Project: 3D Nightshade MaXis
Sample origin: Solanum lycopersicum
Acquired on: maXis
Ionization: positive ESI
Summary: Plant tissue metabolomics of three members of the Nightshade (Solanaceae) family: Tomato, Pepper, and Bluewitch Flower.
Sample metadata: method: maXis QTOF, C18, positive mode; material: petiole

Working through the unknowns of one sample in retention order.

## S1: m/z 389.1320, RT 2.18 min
mz=95.0868 rel=23 annotation=C7H11+
mz=107.0855 rel=11 annotation=C8H11+
mz=119.0869 rel=14 annotation=C9H11+
mz=121.1029 rel=18 annotation=C9H13+
mz=123.0817 rel=41 annotation=C8H11O+
mz=123.1179 rel=10 annotation=C9H15+
mz=135.1176 rel=19 annotation=C10H15+
mz=147.1178 rel=13 annotation=C11H15+
mz=149.0974 rel=52 annotation=C10H13O+
mz=151.0755 rel=19
mz=151.1485 rel=16 annotation=C11H19+
mz=153.0898 rel=9 annotation=C7H14NaO2+
mz=161.1334 rel=18 annotation=C12H17+
mz=163.0385 rel=21 annotation=C7H8NaO3+
mz=163.1153 rel=8
mz=165.1287 rel=8 annotation=C11H17O+
mz=175.0415 rel=10 annotation=C10H7O3+
mz=177.0575 rel=9 annotation=C10H9O3+
mz=189.1270 rel=41 annotation=C11H18NaO+
mz=207.0648 rel=32
mz=207.1382 rel=100
mz=208.1427 rel=12
mz=225.1510 rel=11 annotation=C13H21O3+
mz=227.0923 rel=8
mz=313.1136 rel=34
mz=357.1061 rel=30 annotation=C16H18N2NaO6+ (CH4O lost)
mz=387.1589 rel=20
mz=389.1345 rel=14 annotation=precursor
Interpretation: C17H22N2NaO7+; most likely C17H22N2O7 as [M+Na]+. No structure assigned. Another ion of the same compound would help confirm this.

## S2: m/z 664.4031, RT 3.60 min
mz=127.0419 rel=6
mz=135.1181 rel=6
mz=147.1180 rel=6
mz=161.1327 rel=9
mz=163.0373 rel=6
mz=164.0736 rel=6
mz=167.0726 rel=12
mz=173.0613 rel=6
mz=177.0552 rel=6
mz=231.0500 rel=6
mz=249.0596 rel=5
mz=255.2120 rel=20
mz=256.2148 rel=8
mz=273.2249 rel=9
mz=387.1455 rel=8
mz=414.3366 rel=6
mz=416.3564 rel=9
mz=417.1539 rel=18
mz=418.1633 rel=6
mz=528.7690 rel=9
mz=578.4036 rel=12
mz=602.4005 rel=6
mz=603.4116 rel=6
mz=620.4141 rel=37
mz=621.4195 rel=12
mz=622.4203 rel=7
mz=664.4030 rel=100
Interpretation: Losses from the precursor: CO2 to 620.4141, C3H2O3 to 578.4036. By mass alone: 147.1180 C11H15+, 135.1181 C10H15+. No confident formula. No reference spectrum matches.

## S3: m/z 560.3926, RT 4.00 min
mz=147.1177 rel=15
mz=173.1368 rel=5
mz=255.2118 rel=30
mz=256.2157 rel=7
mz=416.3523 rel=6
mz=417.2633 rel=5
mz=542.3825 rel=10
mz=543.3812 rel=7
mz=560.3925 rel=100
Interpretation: Candidate ion formulas, none certain: C28H54N3O8+ 0.13. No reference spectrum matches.
